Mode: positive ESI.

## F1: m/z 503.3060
strong (>30%): 89.0599 [C4H9O2+] 133.0860 [C6H13O3+]
medium (5-30%): 87.0440 [C4H7O2+] 177.1124 [C8H17O4+]
weak (<5%): 350.3924
Identity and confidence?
Likely undecaethylene glycol, OCCOCCOCCOCCOCCOCCOCCOCCOCCOCCOCCO or a close isomer (C22H46O12, [M+H]+). Class: Organooxygen compounds. Estimated probability 0.84. Retention 3.3 min.
Possible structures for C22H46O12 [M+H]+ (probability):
  undecaethylene glycol, OCCOCCOCCOCCOCCOCCOCCOCCOCCOCCOCCO (0.43)
  none of these (0.57)

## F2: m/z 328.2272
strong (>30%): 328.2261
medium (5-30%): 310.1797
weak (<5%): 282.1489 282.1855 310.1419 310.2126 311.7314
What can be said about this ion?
Best ion formula, uncertain: C21H30NO2+. Retention 3.9 min.

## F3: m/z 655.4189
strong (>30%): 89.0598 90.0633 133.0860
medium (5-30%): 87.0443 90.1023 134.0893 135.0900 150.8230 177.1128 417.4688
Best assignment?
By mass alone: 133.0860 C6H13O3+, 90.1023 C3H12N3+, 89.0598 C4H9O2+, 87.0443 C4H7O2+. Often a marker: 133.0860 (polyethylene glycol unit), 89.0598 (polyethylene glycol unit); isomers are possible. Retention 3.1 min.

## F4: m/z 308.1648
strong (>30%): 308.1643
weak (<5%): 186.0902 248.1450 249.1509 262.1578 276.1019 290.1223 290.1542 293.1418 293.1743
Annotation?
Best ion formula, uncertain: C20H22NO2+. Retention 3.9 min.

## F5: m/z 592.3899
strong (>30%): 89.0598 [C4H9O2+] 133.0861 [C6H13O3+]
medium (5-30%): 87.0440 [C4H7O2+] 177.1121 [C8H17O4+]
weak (<5%): 131.0701 [C6H11O3+] 167.0513 441.2806 475.7756
Identity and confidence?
C26H58NO13+; most likely C26H54O13 as [M+NH4]+. No structure assigned. Class: Organooxygen compounds. Estimated probability 0.76. Retention 3.0 min.
Possible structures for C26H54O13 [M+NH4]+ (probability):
  CCOCCOCCOCCOCCOCCOCCOCCOCCOCCOCCOCCOCCO (0.43)
  OCCOCCOCCOCCOCCOCCCCOCCOCCOCCOCCOCCOCCO (0.05)
  none of these (0.52)

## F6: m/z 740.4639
strong (>30%): 89.0598 [C4H9O2+ (*CCOCCO)] 133.0860 [C6H13O3+ (*CCOCCOCCO)]
medium (5-30%): 87.0442 [C4H7O2+] 177.1124 [C8H17O4+ (*CCOCCOCCOCCO)]
weak (<5%): 107.0704 131.0705
What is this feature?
Likely HO-PEG16-OH, OCCOCCOCCOCCOCCOCCOCCOCCOCCOCCOCCOCCOCCOCCOCCOCCO (C32H66O17, [M+NH4]+). Class: Organooxygen compounds. Estimated probability 0.84. Retention 3.3 min.
Possible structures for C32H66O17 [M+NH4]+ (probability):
  HO-PEG16-OH, OCCOCCOCCOCCOCCOCCOCCOCCOCCOCCOCCOCCOCCOCCOCCOCCO (0.84)
  none of these (0.16)

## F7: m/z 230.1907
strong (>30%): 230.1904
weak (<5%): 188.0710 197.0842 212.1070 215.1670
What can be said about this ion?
Best ion formula, uncertain: C16H24N+. Retention 3.9 min.

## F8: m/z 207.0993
strong (>30%): 207.0992 [precursor]
medium (5-30%): 107.0857 [C8H11+] 147.1169 149.0963 [C10H13O+ (H3NaO2 lost)] 180.0371 189.1277
weak (<5%): 119.0852 [C9H11+ (CH5NaO3 lost)] 123.0805 [C8H11O+ (C2H5NaO2 lost)] 147.0793 161.0965
Identity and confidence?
Best ion formula, uncertain: C10H16NaO3+. The call may need more than this one scan. Estimated probability 0.61. Retention 2.7 min.

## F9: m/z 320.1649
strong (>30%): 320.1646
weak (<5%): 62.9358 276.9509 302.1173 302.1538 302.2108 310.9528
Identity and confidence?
Best ion formula, uncertain: C21H22NO2+. This scan alone may not settle the call. Retention 3.8 min.

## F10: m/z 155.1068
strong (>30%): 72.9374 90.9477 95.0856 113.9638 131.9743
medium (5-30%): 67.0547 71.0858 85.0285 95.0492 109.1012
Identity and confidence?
Composition C9H15O2+; not identified further. Much of the strong signal is not assigned to this ion. Retention 4.0 min.

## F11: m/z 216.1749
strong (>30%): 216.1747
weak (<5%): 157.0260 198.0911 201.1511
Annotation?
Best ion formula, uncertain: C15H22N+. Retention 3.6 min.

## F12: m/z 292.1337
strong (>30%): 292.1332 [precursor]
medium (5-30%): 274.1232 [C19H16NO+ (H2O lost)]
weak (<5%): 110.0363 246.1314 246.1847 258.0585 274.1809
What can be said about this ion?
Best ion formula, uncertain: C19H18NO2+. Estimated probability 0.87. Retention 3.5 min.

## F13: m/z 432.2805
strong (>30%): 89.0599 [C4H9O2+ (*CCOCCO)] 133.0859 [C6H13O3+ (*CCOCCOCCO)]
medium (5-30%): 177.1121 [C8H17O4+ (*CCOCCOCCOCCO)] 216.1236 [C10H18NO4+] 217.1273 218.1282 415.2541 [C18H39O10+ (NH3 lost)]
weak (<5%): 87.0440 [C4H7O2+] 91.8646 131.0706
What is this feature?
Likely Nonaethylene glycol, OCCOCCOCCOCCOCCOCCOCCOCCOCCO (C18H38O10, [M+NH4]+). Class: Organooxygen compounds. Estimated probability 0.87. Retention 3.1 min.
Possible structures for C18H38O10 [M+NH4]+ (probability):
  Nonaethylene glycol, OCCOCCOCCOCCOCCOCCOCCOCCOCCO (0.87)
  none of these (0.13)

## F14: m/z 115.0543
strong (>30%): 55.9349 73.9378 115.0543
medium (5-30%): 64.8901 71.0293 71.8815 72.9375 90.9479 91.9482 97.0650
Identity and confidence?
Reads as inorganic or metal-containing ion. This scan alone may not settle the call. Estimated probability 0.78. Retention 4.1 min.

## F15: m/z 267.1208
strong (>30%): 267.1189 [precursor]
medium (5-30%): 209.0785 [C9H14NaO4+ (C3H6O lost)]
weak (<5%): 71.8876 172.0603 183.9963 193.0833 [C9H14NaO3+ (C3H6O2 lost)] 239.1191 249.1095 [C12H18NaO4+ (H2O lost)] 249.1476
Which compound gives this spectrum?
Best ion formula, uncertain: C12H20NaO5+. Estimated probability 0.52. Retention 3.4 min.

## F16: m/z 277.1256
strong (>30%): 227.1432 [C16H19O+ (H2OS lost)] 277.1271 [precursor]
medium (5-30%): 145.0644 [C10H9O+] 159.0802 [C11H11O+] 171.0808 [C12H11O+] 185.0965 [C13H13O+ (C3H8OS lost)] 187.1117 [C13H15O+ (C3H6OS lost)] 201.1281 [C14H17O+ (C2H4OS lost)] 215.1433 [C15H19O+ (CH2OS lost)] 259.1886
Best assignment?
Best ion formula, uncertain: C16H21O2S+. Estimated probability 0.52. Retention 3.8 min.

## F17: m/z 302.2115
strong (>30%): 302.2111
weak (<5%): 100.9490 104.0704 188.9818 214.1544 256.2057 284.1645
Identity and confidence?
Best ion formula, uncertain: C19H28NO2+. This scan alone may not settle the call. Retention 3.4 min.

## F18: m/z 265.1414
strong (>30%): 265.1413 [precursor]
medium (5-30%): 58.0419 73.0287 [C3H5O2+] 80.0546 89.0599 [C4H9O2+] 133.0860 [C6H13O3+]
weak (<5%): 71.0495 [C4H7O+] 87.0443 [C4H7O2+] 102.0675 124.0804
Annotation?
Best ion formula, uncertain: C13H22NaO4+. This scan alone may not settle the call. Estimated probability 0.78. Retention 3.2 min.

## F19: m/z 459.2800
strong (>30%): 89.0599 [C4H9O2+ (*CCOCCO)] 133.0860 [C6H13O3+ (*CCOCCOCCO)]
medium (5-30%): 87.0443 [C4H7O2+] 177.1122 [C8H17O4+ (*CCOCCOCCOCCO)]
weak (<5%): 107.0705 131.0703
What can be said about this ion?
Likely decaethylene glycol, OCCOCCOCCOCCOCCOCCOCCOCCOCCOCCO (C20H42O11, [M+H]+). Class: Organooxygen compounds. Estimated probability 0.71. Retention 3.1 min.
Possible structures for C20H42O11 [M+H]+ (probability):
  decaethylene glycol, OCCOCCOCCOCCOCCOCCOCCOCCOCCOCCO (0.71)
  none of these (0.29)

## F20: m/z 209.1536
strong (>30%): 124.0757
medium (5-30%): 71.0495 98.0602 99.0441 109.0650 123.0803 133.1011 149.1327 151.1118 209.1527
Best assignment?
C13H21O2+; most likely C13H20O2 as [M+H]+. No structure assigned. Retention 2.8 min.

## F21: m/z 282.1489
strong (>30%): 282.1488 [precursor]
weak (<5%): 136.0751 [C8H10NO+] 174.0558 [C10H8NO2+] 222.0903 236.1070 [C16H14NO+ (C2H6O lost)] 236.1429 [C17H18N+ (CH2O2 lost)] 250.1244 259.0876 264.1027 264.1384 [C18H18NO+ (H2O lost)]
What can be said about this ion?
C18H20NO2+; most likely C18H19NO2 as [M+H]+. No structure assigned. Estimated probability 0.81. Retention 4.1 min.

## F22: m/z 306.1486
strong (>30%): 306.1485 [precursor]
medium (5-30%): 288.1382 [C20H18NO+ (H2O lost)]
weak (<5%): 90.8867 126.8732 260.1434 [C19H18N+ (CH2O2 lost)] 260.2367 274.1231 [C19H16NO+ (CH4O lost)] 288.1055 288.1960 288.2284
Best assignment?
Best ion formula, uncertain: C20H20NO2+. Estimated probability 0.57. Retention 4.1 min.
Possible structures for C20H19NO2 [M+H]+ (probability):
  9-benzyl-5,6,7,8-tetrahydrocarbazole-1-carboxylic acid, O=C(O)c1cccc2c3c(n(Cc4ccccc4)c12)CCCC3 (0.13)
  none of these (0.87)

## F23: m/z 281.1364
strong (>30%): 281.1356 [precursor]
medium (5-30%): 139.0367 [C5H8NaO3+] 165.0887 [C8H14NaO2+]
weak (<5%): 134.8462
Annotation?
Best ion formula, uncertain: C13H22NaO5+. This scan alone may not settle the call. Estimated probability 0.79. Retention 2.9 min.

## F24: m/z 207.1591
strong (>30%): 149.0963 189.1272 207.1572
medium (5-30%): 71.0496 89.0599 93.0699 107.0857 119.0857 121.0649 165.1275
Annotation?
Best ion formula, uncertain: C10H23O4+. Retention 3.3 min.

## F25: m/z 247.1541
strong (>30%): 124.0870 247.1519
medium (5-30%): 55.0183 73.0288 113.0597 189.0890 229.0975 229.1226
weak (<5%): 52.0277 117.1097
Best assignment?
By mass alone: 124.0870 C6H10N3+, 113.0597 C6H9O2+, 73.0288 C3H5O2+, 55.0183 C3H3O+. Retention 3.6 min.

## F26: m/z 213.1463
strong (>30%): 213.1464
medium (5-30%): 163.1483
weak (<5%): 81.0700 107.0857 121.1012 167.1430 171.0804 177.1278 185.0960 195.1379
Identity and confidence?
No annotation. Retention 4.1 min.

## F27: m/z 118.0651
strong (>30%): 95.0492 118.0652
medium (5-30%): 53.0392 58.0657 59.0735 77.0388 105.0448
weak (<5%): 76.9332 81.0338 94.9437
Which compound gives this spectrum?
Best ion formula, uncertain: C8H8N+. Retention 3.5 min.

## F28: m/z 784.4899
strong (>30%): 89.0598 [C4H9O2+ (*CCOCCO)] 133.0860 [C6H13O3+ (*CCOCCOCCO)]
medium (5-30%): 87.0442 [C4H7O2+] 131.0702 [C6H11O3+] 177.1122 [C8H17O4+ (*CCOCCOCCOCCO)]
weak (<5%): 73.0649 107.0704
Which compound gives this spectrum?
Likely HO-PEG17-OH, OCCOCCOCCOCCOCCOCCOCCOCCOCCOCCOCCOCCOCCOCCOCCOCCOCCO (C34H70O18, [M+NH4]+). Class: Organooxygen compounds. Estimated probability 0.87. Retention 3.3 min.
Possible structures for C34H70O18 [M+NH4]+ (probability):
  HO-PEG17-OH, OCCOCCOCCOCCOCCOCCOCCOCCOCCOCCOCCOCCOCCOCCOCCOCCOCCO (0.87)
  none of these (0.13)

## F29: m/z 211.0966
strong (>30%): 105.0337 [C7H5O+] 149.0599 [C9H9O2+ (C2H6O2 lost)]
medium (5-30%): 207.0737
Which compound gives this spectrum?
Tentatively 2-(2-Hydroxyethoxy)ethyl benzoate, O=C(OCCOCCO)c1ccccc1 (C11H14O4, [M+H]+). Class: Benzene and substituted derivatives. Estimated probability 0.70. Retention 3.5 min.
Possible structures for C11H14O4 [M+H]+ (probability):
  2-(2-Hydroxyethoxy)ethyl benzoate, O=C(OCCOCCO)c1ccccc1 (0.70)
  2-(methoxymethoxy)ethyl benzoate, COCOCCOC(=O)c1ccccc1 (0.06)
  none of these (0.24)

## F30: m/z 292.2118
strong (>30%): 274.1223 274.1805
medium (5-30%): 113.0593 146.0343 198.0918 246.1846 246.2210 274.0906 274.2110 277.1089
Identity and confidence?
No annotation. Retention 3.7 min.

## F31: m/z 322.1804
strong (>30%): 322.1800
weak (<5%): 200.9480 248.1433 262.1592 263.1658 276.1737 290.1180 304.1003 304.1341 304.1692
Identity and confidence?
C21H24NO2+; most likely C21H23NO2 as [M+H]+. No structure assigned. Retention 4.0 min.

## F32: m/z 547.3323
strong (>30%): 89.0598 [C4H9O2+ (*CCOCCO)] 133.0860 [C6H13O3+ (*CCOCCOCCO)]
medium (5-30%): 87.0443 [C4H7O2+] 177.1124 [C8H17O4+ (*CCOCCOCCOCCO)]
weak (<5%): 73.0651 131.0705
Best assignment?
Likely dodecaethylene glycol, OCCOCCOCCOCCOCCOCCOCCOCCOCCOCCOCCOCCO (C24H50O13, [M+H]+). Class: Organooxygen compounds. Estimated probability 0.84. Retention 3.0 min.
Possible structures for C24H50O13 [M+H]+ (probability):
  dodecaethylene glycol, OCCOCCOCCOCCOCCOCCOCCOCCOCCOCCOCCOCCO (0.84)
  none of these (0.16)

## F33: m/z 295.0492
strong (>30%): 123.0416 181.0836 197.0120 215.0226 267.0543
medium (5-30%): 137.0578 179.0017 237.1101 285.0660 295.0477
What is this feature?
Reads as metal adduct ion. This scan alone may not settle the call. Estimated probability 0.82. Retention 3.5 min.

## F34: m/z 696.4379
strong (>30%): 89.0598 [C4H9O2+ (*CCOCCO)] 133.0859 [C6H13O3+ (*CCOCCOCCO)]
medium (5-30%): 87.0442 [C4H7O2+] 177.1122 [C8H17O4+ (*CCOCCOCCOCCO)]
weak (<5%): 73.0651 131.0703
Identity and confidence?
Likely HO-PEG15-OH, OCCOCCOCCOCCOCCOCCOCCOCCOCCOCCOCCOCCOCCOCCOCCO (C30H62O16, [M+NH4]+). Class: Organooxygen compounds. Estimated probability 0.89. Retention 3.2 min.
Possible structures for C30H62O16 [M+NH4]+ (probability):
  HO-PEG15-OH, OCCOCCOCCOCCOCCOCCOCCOCCOCCOCCOCCOCCOCCOCCOCCO (0.89)
  none of these (0.11)

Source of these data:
Source given for the study: environmental samples
Instrument: Q Exactive
Method: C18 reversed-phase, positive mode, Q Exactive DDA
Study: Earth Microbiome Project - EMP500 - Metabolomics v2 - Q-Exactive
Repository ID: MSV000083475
